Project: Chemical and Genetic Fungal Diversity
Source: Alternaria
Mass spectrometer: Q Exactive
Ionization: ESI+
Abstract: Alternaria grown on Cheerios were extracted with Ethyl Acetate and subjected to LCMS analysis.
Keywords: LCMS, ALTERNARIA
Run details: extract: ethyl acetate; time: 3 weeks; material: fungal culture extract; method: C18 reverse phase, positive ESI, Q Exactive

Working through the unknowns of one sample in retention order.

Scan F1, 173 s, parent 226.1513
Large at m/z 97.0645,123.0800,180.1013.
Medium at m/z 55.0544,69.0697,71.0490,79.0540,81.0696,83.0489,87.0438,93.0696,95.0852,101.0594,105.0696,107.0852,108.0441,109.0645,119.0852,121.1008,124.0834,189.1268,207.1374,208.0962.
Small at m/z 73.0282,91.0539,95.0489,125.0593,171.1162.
Tentative composition C13H21O3+. What was isolated is the M+1 isotope of that ion. (p = 0.51)

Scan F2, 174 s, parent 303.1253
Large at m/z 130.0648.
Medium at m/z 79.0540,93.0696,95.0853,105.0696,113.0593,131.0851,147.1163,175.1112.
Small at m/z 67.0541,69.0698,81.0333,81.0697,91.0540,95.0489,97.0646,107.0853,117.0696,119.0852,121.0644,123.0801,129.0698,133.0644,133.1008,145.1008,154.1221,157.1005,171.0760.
By mass alone: 157.1005 C12H13+, 147.1163 C11H15+, 145.1008 C11H13+, 133.1008 C10H13+, 131.0851 C10H11+, 130.0648 C9H8N+, 129.0698 C10H9+, 123.0801 C8H11O+, 121.0644 C8H9O+, 119.0852 C9H11+, 117.0696 C9H9+, 113.0593 C6H9O2+, 107.0853 C8H11+, 105.0696 C8H9+, 97.0646 C6H9O+, 95.0853 C7H11+, 95.0489 C6H7O+, 93.0696 C7H9+, 91.0540 C7H7+, 81.0697 C6H9+, 81.0333 C5H5O+, 79.0540 C6H7+, 69.0698 C5H9+, 67.0541 C5H7+. Possible markers: 130.0648 (indole methylene).

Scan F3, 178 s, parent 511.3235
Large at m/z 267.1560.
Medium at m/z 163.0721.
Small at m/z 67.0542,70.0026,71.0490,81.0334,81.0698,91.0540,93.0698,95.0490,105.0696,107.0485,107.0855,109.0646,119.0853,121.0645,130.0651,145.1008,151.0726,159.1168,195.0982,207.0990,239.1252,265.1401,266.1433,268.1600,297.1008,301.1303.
By mass alone: 121.0645 C8H9O+, 109.0646 C7H9O+, 93.0698 C7H9+, 71.0490 C4H7O+.

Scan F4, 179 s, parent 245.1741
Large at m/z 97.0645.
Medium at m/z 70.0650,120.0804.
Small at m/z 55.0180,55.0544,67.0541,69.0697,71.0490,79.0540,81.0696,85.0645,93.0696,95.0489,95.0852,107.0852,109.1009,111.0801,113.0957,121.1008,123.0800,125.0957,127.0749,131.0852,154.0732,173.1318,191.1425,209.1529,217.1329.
Losses from the precursor: 2 H2O to 209.1529. By mass alone: 120.0804 C8H10N+, 113.0957 C7H13O+, 111.0801 C7H11O+, 97.0645 C6H9O+, 95.0852 C7H11+, 85.0645 C5H9O+, 81.0696 C6H9+, 71.0490 C4H7O+, 70.0650 C4H8N+, 69.0697 C5H9+, 55.0180 C3H3O+. Possible markers: 120.0804 (phenylalanine immonium), 70.0650 (proline immonium).

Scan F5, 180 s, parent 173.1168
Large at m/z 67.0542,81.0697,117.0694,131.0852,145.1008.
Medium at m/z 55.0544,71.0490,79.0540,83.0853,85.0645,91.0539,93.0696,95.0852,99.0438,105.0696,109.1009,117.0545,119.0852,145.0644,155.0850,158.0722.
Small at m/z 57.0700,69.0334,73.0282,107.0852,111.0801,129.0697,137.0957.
Losses from the precursor: 2 H2O to 137.0957, 3 H2O to 119.0852, C4H8 to 117.0545, CH2O2 + H2O to 109.1009. By mass alone: 117.0545 C5H9O3+, 111.0801 C7H11O+, 109.1009 C8H13+, 107.0852 C8H11+, 99.0438 C5H7O2+, 95.0852 C7H11+, 85.0645 C5H9O+, 83.0853 C6H11+, 81.0697 C6H9+, 73.0282 C3H5O2+, 71.0490 C4H7O+, 69.0334 C4H5O+, 67.0542 C5H7+, 57.0700 C4H9+, 55.0544 C4H7+.

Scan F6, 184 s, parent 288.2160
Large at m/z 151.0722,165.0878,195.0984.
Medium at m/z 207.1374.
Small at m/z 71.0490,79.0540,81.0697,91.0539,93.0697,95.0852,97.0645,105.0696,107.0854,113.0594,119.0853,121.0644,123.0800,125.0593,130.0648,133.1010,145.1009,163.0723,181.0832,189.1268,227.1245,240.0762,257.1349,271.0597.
Tentative composition C15H30NO4+. Some main peaks are unassigned, so the spectrum may be mixed.

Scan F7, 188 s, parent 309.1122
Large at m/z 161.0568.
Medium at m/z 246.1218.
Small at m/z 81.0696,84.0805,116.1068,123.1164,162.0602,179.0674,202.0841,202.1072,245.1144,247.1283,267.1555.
Unassigned.

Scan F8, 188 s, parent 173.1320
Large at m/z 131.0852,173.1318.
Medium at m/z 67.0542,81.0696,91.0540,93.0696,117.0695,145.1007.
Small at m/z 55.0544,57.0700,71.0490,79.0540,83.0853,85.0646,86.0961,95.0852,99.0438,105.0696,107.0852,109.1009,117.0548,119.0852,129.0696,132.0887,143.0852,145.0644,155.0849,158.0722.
Losses from the precursor: C2H4 to 145.1007, C3H6 to 131.0852, C4H8 to 117.0695, C5H8 to 105.0696. By mass alone: 145.1007 C11H13+, 143.0852 C11H11+, 131.0852 C10H11+, 129.0696 C10H9+, 119.0852 C9H11+, 117.0695 C9H9+, 107.0852 C8H11+, 105.0696 C8H9+, 95.0852 C7H11+, 93.0696 C7H9+, 91.0540 C7H7+, 81.0696 C6H9+, 79.0540 C6H7+, 67.0542 C5H7+, 57.0700 C4H9+, 55.0544 C4H7+. Possible markers: 91.0540 (benzyl or tropylium).

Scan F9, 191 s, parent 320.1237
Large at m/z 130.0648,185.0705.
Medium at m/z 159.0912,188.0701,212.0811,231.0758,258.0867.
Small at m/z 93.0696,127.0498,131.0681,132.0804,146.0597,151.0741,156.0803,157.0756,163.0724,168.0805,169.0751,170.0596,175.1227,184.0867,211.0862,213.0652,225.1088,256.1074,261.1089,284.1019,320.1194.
[M+H]+ of C15H17N3O5; a weak lead is COC(=O)NCC(=O)NC(Cc1c[nH]c2ccccc12)C(=O)O or something close to it. Likely class: Carboxylic acids and derivatives. (p = 0.51).
Peak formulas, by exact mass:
- m/z 320.1194 precursor
- m/z 284.1019 C15H14N3O3+ (2 H2O lost)
- m/z 258.0867 C13H12N3O3+ (C2H6O2 lost)
- m/z 256.1074 C14H14N3O2+ (CH2O2 + H2O lost)
- m/z 231.0758 C12H11N2O3+ (C3H7NO2 lost)
- m/z 212.0811 C12H10N3O+
- m/z 211.0862 C13H11N2O+
- m/z 188.0701 C11H10NO2+
- m/z 185.0705 C11H9N2O+
- m/z 184.0867 C11H10N3+
- m/z 175.1227 C11H15N2+
- m/z 170.0596 C11H8NO+
- m/z 169.0751 C11H9N2+
- m/z 168.0805 C12H10N+
- m/z 159.0912 C10H11N2+
- m/z 156.0803 C11H10N+
- m/z 146.0597 C9H8NO+
- m/z 130.0648 C9H8N+

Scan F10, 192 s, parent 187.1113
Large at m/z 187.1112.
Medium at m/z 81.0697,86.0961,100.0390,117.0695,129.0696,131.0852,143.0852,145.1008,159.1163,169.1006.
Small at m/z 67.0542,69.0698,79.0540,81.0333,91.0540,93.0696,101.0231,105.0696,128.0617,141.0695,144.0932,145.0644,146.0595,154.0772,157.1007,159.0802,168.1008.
Losses from the precursor: H2O to 169.1006, CO to 159.1163, C2H2O to 145.1008, C2H6O to 141.0695. By mass alone: 169.1006 C13H13+, 159.1163 C12H15+, 157.1007 C12H13+, 145.1008 C11H13+, 143.0852 C11H11+, 141.0695 C11H9+, 131.0852 C10H11+, 129.0696 C10H9+, 117.0695 C9H9+, 105.0696 C8H9+, 93.0696 C7H9+, 91.0540 C7H7+, 81.0697 C6H9+, 81.0333 C5H5O+, 79.0540 C6H7+, 69.0698 C5H9+, 67.0542 C5H7+. Possible markers: 91.0540 (benzyl or tropylium).

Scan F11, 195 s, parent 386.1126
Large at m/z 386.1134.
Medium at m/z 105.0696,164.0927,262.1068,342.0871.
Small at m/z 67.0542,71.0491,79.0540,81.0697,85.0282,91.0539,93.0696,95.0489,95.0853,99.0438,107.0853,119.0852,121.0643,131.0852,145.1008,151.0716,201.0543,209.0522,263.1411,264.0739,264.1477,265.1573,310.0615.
By mass alone: 164.0927 C7H10N5+, 145.1008 C11H13+, 131.0852 C10H11+, 121.0643 C8H9O+, 119.0852 C9H11+, 107.0853 C8H11+, 105.0696 C8H9+, 99.0438 C5H7O2+, 95.0853 C7H11+, 95.0489 C6H7O+, 93.0696 C7H9+, 91.0539 C7H7+, 85.0282 C4H5O2+, 81.0697 C6H9+, 79.0540 C6H7+, 71.0491 C4H7O+, 67.0542 C5H7+. Possible markers: 91.0539 (benzyl or tropylium).

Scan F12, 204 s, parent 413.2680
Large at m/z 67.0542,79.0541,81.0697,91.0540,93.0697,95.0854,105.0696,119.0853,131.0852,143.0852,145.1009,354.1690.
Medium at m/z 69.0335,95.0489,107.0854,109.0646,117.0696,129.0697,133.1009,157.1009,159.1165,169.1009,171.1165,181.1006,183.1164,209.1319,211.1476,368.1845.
Ion formula C26H37O4+; adduct and structure open. (p = 0.99).
Peak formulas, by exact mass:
- m/z 211.1476 C16H19+
- m/z 209.1319 C16H17+
- m/z 183.1164 C14H15+
- m/z 181.1006 C14H13+
- m/z 171.1165 C13H15+
- m/z 169.1009 C13H13+
- m/z 159.1165 C12H15+
- m/z 157.1009 C12H13+
- m/z 145.1009 C11H13+
- m/z 143.0852 C11H11+
- m/z 133.1009 C10H13+
- m/z 131.0852 C10H11+
- m/z 129.0697 C10H9+
- m/z 119.0853 C9H11+
- m/z 117.0696 C9H9+
- m/z 109.0646 C7H9O+
- m/z 107.0854 C8H11+
- m/z 105.0696 C8H9+
- m/z 95.0854 C7H11+
- m/z 95.0489 C6H7O+
- m/z 93.0697 C7H9+
- m/z 91.0540 C7H7+
- m/z 81.0697 C6H9+
- m/z 79.0541 C6H7+
- m/z 69.0335 C4H5O+
- m/z 67.0542 C5H7+

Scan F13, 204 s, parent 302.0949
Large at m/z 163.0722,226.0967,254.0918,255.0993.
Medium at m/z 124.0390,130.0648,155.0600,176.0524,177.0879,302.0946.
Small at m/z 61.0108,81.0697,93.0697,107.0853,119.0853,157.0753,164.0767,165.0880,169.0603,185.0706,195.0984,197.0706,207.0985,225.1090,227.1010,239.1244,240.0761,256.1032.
Ion C15H16N3O2S+, likely [M+H]+ of C15H15N3O2S; structure open. (p = 0.88).
Chance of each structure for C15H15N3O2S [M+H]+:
- Lasiodipline F, CSC12Cc3c([nH]c4ccccc34)C(C)(NC1=O)C(=O)N2 (12%)
- something else (88%)
Peak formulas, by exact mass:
- m/z 302.0946 precursor
- m/z 255.0993 C14H13N3O2+•
- m/z 254.0918 C14H12N3O2+ (CH4S lost)
- m/z 240.0761 C13H10N3O2+ (C2H6S lost)
- m/z 226.0967 C13H12N3O+ (C2H4OS lost)
- m/z 197.0706 C12H9N2O+
- m/z 185.0706 C11H9N2O+
- m/z 176.0524 C10H10NS+
- m/z 157.0753 C10H9N2+
- m/z 155.0600 C10H7N2+
- m/z 130.0648 C9H8N+
- m/z 124.0390 C6H6NO2+
- m/z 107.0853 C8H11+

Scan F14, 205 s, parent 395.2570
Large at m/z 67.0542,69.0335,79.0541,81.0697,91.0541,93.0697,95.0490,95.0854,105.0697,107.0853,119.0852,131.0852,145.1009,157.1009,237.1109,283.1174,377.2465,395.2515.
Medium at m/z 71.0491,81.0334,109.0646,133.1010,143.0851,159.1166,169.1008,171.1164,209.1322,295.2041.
Tentative composition C26H35O3+. (p = 0.60).
Peak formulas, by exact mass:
- m/z 377.2465 C26H33O2+ (H2O lost)
- m/z 295.2041 C21H27O+
- m/z 209.1322 C16H17+
- m/z 171.1164 C13H15+
- m/z 169.1008 C13H13+
- m/z 159.1166 C12H15+
- m/z 157.1009 C12H13+
- m/z 145.1009 C11H13+
- m/z 143.0851 C11H11+
- m/z 133.1010 C10H13+
- m/z 131.0852 C10H11+
- m/z 119.0852 C9H11+
- m/z 109.0646 C7H9O+
- m/z 107.0853 C8H11+
- m/z 105.0697 C8H9+
- m/z 95.0854 C7H11+
- m/z 95.0490 C6H7O+
- m/z 93.0697 C7H9+
- m/z 91.0541 C7H7+
- m/z 81.0697 C6H9+
- m/z 81.0334 C5H5O+
- m/z 79.0541 C6H7+
- m/z 71.0491 C4H7O+
- m/z 69.0335 C4H5O+
- m/z 67.0542 C5H7+

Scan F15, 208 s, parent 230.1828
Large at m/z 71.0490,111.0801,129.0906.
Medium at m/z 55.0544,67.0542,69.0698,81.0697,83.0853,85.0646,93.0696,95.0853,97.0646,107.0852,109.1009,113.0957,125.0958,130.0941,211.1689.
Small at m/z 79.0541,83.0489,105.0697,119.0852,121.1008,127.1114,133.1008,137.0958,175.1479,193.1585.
Ion C13H25O3+, likely [M+H]+ of C13H24O3; structure open. What was isolated is the M+1 isotope of that ion. (p = 0.78)

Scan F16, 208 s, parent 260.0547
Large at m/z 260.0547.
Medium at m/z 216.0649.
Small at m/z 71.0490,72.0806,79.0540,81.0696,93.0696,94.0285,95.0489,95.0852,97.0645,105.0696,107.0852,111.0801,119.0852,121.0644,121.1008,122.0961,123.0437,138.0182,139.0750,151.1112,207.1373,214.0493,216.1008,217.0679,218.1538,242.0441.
Losses from the precursor: H2O to 242.0441, CO2 to 216.0649. By mass alone: 123.0437 C7H7O2+, 95.0489 C6H7O+, 94.0285 C5H4NO+, 79.0540 C6H7+, 72.0806 C4H10N+, 71.0490 C4H7O+.

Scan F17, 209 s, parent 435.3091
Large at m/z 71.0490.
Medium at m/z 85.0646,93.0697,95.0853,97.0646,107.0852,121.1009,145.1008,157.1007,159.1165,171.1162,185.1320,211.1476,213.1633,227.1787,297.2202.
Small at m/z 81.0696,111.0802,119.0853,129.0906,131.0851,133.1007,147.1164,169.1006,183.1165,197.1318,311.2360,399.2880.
Tentative composition C26H43O5+. (p = 0.87).
Peak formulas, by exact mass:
- m/z 399.2880 C26H39O3+ (2 H2O lost)
- m/z 227.1787 C17H23+
- m/z 213.1633 C16H21+
- m/z 211.1476 C16H19+
- m/z 197.1318 C15H17+
- m/z 185.1320 C14H17+
- m/z 183.1165 C14H15+
- m/z 171.1162 C13H15+
- m/z 169.1006 C13H13+
- m/z 159.1165 C12H15+
- m/z 157.1007 C12H13+
- m/z 147.1164 C11H15+
- m/z 145.1008 C11H13+
- m/z 133.1007 C10H13+
- m/z 131.0851 C10H11+
- m/z 129.0906 C7H13O2+
- m/z 119.0853 C9H11+
- m/z 111.0802 C7H11O+
- m/z 107.0852 C8H11+
- m/z 97.0646 C6H9O+
- m/z 95.0853 C7H11+
- m/z 93.0697 C7H9+
- m/z 85.0646 C5H9O+
- m/z 81.0696 C6H9+
- m/z 71.0490 C4H7O+

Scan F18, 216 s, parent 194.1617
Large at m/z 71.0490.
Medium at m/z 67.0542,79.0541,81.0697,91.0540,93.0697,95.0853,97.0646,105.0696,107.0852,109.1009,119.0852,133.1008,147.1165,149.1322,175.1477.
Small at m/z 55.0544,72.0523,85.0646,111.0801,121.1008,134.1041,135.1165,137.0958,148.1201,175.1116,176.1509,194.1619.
Ion formula C13H21O+; adduct and structure open. What was isolated is the M+1 isotope of that ion. (p = 0.92)

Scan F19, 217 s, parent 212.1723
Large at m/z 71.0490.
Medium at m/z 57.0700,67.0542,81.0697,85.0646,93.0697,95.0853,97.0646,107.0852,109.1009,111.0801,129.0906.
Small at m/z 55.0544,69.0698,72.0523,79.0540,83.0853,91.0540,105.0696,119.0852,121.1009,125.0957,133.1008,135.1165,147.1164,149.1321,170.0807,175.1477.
Tentative composition C13H23O2+. What was isolated is the M+1 isotope of that ion. (p = 0.88)
